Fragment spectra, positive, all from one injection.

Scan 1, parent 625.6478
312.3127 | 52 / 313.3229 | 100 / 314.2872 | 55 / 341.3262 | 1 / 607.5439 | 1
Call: Ion formula probably C40H83N2O2+. What was isolated is the M+2 isotope of that ion. tR 2345 s.

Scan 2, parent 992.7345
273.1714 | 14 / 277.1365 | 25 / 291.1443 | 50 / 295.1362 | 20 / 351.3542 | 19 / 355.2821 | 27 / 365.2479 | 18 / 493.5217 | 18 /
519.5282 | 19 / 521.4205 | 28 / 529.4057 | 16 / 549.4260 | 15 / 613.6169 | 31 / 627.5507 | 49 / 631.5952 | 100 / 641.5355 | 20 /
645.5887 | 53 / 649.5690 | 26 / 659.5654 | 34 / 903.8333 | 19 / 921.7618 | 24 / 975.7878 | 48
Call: Ion formula probably C57H102NO12+. This scan alone may not settle the call. tR 2302 s.

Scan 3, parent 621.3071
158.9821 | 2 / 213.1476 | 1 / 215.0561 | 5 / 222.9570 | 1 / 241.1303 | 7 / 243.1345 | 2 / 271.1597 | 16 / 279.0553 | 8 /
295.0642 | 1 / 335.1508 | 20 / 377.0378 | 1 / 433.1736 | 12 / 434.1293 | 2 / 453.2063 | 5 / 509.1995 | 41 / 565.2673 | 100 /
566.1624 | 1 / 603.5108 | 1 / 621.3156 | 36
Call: The ion is C33H51O7P2+. This scan alone may not settle the call. tR 2340 s.

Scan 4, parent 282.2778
95.0852 | 8 [C7H11+] / 97.1008 | 12 [C7H13+] / 100.0753 | 5 [C5H10NO+] / 109.1009 | 7 [C8H13+] / 111.0803 | 5 [C7H11O+] / 111.1166 | 9 [C8H15+] / 114.0912 | 10 [C6H12NO+] / 121.1011 | 7 [C9H13+] /
123.1166 | 5 [C9H15+] / 125.0959 | 4 [C8H13O+] / 128.1069 | 8 [C7H14NO+] / 135.1167 | 11 [C10H15+] / 139.1117 | 4 [C9H15O+] / 142.1226 | 6 [C8H16NO+] / 149.1324 | 10 [C11H17+] / 156.1382 | 5 [C9H18NO+] /
163.1481 | 7 / 177.1635 | 5 / 191.1794 | 4 / 247.2418 | 35 [C18H31+] / 265.2524 | 32 [C18H33O+] / 282.2787 | 100 [C18H36NO+ precursor]
Call: A weak lead: FA 18:1 amide, C18H35NO, [M+H]+. Estimated probability 0.61. tR 2390 s.

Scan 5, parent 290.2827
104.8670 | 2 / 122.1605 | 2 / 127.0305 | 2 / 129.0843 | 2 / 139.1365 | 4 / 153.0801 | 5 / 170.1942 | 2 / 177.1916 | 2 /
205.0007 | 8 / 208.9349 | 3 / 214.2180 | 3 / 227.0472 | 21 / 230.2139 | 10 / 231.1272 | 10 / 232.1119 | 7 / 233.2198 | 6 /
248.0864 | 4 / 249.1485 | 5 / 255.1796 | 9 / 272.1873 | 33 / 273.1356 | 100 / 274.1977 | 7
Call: Ion formula probably C20H36N+. Some main peaks are unassigned, so the spectrum may be mixed. tR 2363 s.

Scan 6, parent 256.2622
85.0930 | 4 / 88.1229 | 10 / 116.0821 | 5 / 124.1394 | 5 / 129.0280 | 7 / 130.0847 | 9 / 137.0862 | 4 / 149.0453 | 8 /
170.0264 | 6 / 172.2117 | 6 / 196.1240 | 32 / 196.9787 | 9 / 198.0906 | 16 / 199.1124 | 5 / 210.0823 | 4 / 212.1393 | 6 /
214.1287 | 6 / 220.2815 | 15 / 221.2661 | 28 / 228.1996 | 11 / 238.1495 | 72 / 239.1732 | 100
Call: Ion formula probably C16H34NO+. Some main peaks are unassigned, so the spectrum may be mixed. tR 2281 s.

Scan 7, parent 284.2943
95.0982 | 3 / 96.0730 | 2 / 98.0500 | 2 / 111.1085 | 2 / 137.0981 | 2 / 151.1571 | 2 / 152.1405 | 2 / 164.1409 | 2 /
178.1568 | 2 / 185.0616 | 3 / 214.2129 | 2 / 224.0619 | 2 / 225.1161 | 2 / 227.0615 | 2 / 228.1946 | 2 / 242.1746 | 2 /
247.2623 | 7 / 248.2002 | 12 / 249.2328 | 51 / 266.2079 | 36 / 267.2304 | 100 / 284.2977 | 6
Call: Ion formula probably C18H38NO+. This scan alone may not settle the call. Some main peaks are unassigned, so the spectrum may be mixed. tR 2399 s.

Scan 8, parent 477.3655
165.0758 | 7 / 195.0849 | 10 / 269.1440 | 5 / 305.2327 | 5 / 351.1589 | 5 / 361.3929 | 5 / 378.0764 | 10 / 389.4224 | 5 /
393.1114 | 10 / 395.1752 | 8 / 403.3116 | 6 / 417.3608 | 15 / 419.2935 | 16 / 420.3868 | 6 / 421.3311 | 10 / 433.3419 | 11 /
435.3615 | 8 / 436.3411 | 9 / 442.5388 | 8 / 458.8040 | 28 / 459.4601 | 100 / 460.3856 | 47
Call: Ion formula probably C28H49N2O4+. This scan alone may not settle the call. tR 2342 s.

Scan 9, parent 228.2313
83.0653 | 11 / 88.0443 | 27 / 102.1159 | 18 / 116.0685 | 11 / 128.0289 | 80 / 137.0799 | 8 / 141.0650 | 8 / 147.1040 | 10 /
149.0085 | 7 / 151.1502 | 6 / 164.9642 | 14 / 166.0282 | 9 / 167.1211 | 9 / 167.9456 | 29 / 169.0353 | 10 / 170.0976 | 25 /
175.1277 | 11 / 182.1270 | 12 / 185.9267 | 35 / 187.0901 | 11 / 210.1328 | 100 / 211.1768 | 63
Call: Ion formula probably C14H30NO+. This scan alone may not settle the call. Some main peaks are unassigned, so the spectrum may be mixed. tR 2360 s.

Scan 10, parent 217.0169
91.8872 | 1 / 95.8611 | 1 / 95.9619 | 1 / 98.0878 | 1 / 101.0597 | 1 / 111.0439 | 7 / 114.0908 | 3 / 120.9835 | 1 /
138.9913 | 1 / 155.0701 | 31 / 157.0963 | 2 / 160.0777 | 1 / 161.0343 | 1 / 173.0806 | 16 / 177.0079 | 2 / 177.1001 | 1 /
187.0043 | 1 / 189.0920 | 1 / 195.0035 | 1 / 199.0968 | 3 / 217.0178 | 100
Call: Small ions: 111.0439 C6H7O2+. Formula: undetermined. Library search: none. tR 2296 s.

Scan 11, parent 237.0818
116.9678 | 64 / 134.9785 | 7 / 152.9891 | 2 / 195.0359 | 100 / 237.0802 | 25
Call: Reads as calcium adduct ion (CaC8H21O3S+). Estimated probability 0.93. tR 2267 s.

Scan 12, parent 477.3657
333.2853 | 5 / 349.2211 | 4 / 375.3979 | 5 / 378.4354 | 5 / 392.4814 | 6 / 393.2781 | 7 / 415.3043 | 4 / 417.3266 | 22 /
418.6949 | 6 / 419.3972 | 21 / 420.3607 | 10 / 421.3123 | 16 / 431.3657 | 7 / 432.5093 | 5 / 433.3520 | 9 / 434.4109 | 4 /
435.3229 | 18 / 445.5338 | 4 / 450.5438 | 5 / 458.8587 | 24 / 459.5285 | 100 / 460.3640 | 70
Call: Ion formula probably C28H49N2O4+. tR 2275 s.

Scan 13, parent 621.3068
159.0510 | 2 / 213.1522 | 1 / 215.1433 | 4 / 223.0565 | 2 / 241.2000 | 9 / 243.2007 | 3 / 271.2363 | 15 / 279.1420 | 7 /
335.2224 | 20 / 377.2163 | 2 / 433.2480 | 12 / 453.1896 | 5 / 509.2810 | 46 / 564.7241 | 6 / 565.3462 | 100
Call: The ion is C33H51O7P2+. This scan alone may not settle the call. Some main peaks are unassigned, so the spectrum may be mixed. tR 2270 s.

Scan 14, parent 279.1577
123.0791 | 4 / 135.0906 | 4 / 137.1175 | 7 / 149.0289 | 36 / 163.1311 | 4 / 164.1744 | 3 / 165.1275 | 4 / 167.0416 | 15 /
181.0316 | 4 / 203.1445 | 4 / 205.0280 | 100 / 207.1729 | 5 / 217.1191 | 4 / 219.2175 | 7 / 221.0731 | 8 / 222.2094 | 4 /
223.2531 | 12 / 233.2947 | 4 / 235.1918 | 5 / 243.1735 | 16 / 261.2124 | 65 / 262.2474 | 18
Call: The ion is C16H23O4+. This scan alone may not settle the call. Some main peaks are unassigned, so the spectrum may be mixed. tR 2337 s.

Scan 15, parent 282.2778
95.0852 | 7 [C7H11+] / 97.1008 | 12 [C7H13+] / 100.0753 | 6 [C5H10NO+] / 109.1009 | 7 [C8H13+] / 111.0802 | 5 [C7H11O+] / 111.1165 | 9 [C8H15+] / 114.0911 | 10 [C6H12NO+] / 121.1010 | 7 [C9H13+] /
123.1166 | 5 [C9H15+] / 125.0959 | 4 [C8H13O+] / 128.1068 | 8 [C7H14NO+] / 135.1167 | 10 [C10H15+] / 139.1117 | 5 [C9H15O+] / 142.1225 | 7 [C8H16NO+] / 149.1324 | 10 [C11H17+] / 156.1381 | 5 [C9H18NO+] /
163.1480 | 7 / 170.1537 | 4 [C10H20NO+] / 177.1635 | 5 / 247.2417 | 36 [C18H31+] / 265.2523 | 32 [C18H33O+] / 282.2786 | 100 [C18H36NO+ precursor]
Call: A weak lead: FA 18:1 amide, C18H35NO, [M+H]+. Estimated probability 0.61. tR 2321 s.

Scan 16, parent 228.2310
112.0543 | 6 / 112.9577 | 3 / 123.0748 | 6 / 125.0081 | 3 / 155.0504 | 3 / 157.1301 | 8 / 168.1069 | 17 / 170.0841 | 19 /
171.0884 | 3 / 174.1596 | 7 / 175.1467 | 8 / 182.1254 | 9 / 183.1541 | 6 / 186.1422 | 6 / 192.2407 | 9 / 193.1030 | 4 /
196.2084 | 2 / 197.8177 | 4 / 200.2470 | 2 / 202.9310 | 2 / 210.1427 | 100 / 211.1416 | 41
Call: Ion formula probably C14H30NO+. Some main peaks are unassigned, so the spectrum may be mixed. tR 2294 s.

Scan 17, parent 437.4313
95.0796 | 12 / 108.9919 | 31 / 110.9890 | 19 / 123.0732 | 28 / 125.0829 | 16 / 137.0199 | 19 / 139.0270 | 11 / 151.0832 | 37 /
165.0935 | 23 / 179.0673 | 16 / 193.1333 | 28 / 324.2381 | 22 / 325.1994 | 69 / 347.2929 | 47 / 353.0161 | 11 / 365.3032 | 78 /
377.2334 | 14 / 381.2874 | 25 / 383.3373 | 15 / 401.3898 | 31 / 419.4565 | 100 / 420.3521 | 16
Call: Ion formula probably C29H57O2+. This scan alone may not settle the call. Some main peaks are unassigned, so the spectrum may be mixed. tR 2353 s.

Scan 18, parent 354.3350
102.0546 | 2 / 103.0750 | 18 [C5H11O2+] / 119.0700 | 1 / 163.1326 | 1 / 284.3306 | 100 [C19H42N+] / 298.1924 | 2
Call: Ion C22H44NO2+, likely [M+H]+ of C22H43NO2; structure open. Estimated probability 0.73. tR 2387 s.

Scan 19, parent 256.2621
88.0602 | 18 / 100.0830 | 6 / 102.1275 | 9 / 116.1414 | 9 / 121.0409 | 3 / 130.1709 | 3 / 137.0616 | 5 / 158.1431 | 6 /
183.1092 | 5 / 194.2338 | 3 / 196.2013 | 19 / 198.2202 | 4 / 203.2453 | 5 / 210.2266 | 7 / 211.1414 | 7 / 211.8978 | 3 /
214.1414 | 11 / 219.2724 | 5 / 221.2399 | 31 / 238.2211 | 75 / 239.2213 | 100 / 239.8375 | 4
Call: Ion formula probably C16H34NO+. Some main peaks are unassigned, so the spectrum may be mixed. tR 2344 s.

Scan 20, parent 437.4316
95.0851 | 43 [C7H11+] / 97.1008 | 65 [C7H13+] / 109.1009 | 100 [C8H13+] / 111.1165 | 73 [C8H15+] / 121.1009 | 6 [C9H13+] / 123.1166 | 65 [C9H15+] / 125.1323 | 34 [C9H17+] / 127.1115 | 19 [C8H15O+] /
135.1167 | 6 [C10H15+] / 137.1323 | 48 [C10H17+] / 139.1480 | 9 [C10H19+] / 149.1323 | 15 [C11H17+] / 151.1480 | 66 [C11H19+] / 163.1482 | 6 [C12H19+] / 165.1637 | 22 [C12H21+] / 177.1636 | 8 [C13H21+] /
179.1791 | 10 [C13H23+] / 191.1792 | 21 [C14H23+] / 193.1947 | 15 [C14H25+] / 207.2104 | 6 [C15H27+] / 233.2263 | 7 [C17H29+] / 337.3461 | 4
Call: Ion C29H57O2+, likely [M+H]+ of C29H56O2; structure open. Estimated probability 0.86. tR 2284 s.

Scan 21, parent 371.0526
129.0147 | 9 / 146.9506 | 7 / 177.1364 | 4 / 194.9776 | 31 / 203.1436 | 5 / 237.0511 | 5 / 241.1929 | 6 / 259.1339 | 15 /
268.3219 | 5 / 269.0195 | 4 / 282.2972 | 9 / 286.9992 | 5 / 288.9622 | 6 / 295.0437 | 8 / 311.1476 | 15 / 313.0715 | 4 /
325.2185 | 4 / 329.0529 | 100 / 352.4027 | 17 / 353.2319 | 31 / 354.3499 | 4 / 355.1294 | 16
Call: Likely metal adduct ion. This scan alone may not settle the call. Estimated probability 0.76. tR 2396 s.

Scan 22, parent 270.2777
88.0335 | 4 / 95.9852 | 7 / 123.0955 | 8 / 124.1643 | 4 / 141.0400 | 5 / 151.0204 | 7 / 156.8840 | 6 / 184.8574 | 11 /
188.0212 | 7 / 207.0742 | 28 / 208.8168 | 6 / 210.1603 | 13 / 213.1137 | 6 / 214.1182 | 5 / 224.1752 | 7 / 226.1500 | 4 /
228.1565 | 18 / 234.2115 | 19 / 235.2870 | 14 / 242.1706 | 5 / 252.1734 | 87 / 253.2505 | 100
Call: Ion formula probably C17H36NO+. Some main peaks are unassigned, so the spectrum may be mixed. tR 2336 s.

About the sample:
Source: Homo sapiens
Instrument: LTQ Orbitrap Velos
Preparation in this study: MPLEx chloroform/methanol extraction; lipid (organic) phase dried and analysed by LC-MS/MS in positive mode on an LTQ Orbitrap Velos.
Method: lipidomics, positive mode
Material: Calu-3 2B4 cells
Time: 12 hours
Treatment: mock infection
Data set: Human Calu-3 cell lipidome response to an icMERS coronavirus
